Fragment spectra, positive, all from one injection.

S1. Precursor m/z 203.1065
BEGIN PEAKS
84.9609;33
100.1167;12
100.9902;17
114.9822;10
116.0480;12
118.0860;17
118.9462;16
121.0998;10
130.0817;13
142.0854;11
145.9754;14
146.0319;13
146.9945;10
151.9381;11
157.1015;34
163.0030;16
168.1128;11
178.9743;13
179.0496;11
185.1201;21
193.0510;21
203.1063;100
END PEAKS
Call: Ion formula probably C13H15O2+. Some main peaks are unassigned, so the spectrum may be mixed. Elutes at 3.3 min.

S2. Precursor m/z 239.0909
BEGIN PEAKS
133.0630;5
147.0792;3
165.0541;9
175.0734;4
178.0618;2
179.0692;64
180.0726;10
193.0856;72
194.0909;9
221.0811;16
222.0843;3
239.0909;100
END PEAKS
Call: Ion C12H15O5+, likely [M+H]+ of C12H14O5; structure open. Confidence 0.78. Elutes at 3.3 min.
Possible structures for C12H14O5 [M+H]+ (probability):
32% 3-carboxy-4-methyl-5-propylene-2-furanpropanoic acid, CC=Cc1oc(CCC(=O)O)c(C(=O)O)c1C
5% 3,4-dimethyl-5-carboxyethyl-2-furanacrylic acid, Cc1c(C=CC(=O)O)oc(CCC(=O)O)c1C
63% other
Fragment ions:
239.0909 C12H15O5+ (precursor)
221.0811 C12H13O4+
193.0856 C11H13O3+
179.0692 C10H11O3+
165.0541 C9H9O3+
147.0792 C10H11O+

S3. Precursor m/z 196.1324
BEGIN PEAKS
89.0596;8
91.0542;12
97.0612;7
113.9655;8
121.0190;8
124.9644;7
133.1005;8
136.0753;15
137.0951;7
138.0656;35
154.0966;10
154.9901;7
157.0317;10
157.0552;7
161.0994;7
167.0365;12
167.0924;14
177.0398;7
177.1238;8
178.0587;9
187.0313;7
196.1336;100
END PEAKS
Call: Ion formula C11H18NO2+; adduct and structure open. A better scan would help confirm this. Elutes at 3.3 min.

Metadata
Organism or sample type: Homo sapiens
Mass spectrometer: maXis 4G
Preparation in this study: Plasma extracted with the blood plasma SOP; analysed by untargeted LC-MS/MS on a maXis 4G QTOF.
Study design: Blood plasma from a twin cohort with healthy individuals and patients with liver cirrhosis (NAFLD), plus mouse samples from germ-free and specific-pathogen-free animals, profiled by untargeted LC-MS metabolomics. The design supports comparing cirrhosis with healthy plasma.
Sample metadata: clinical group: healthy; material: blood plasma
Project: Nobel twin study blood plasma
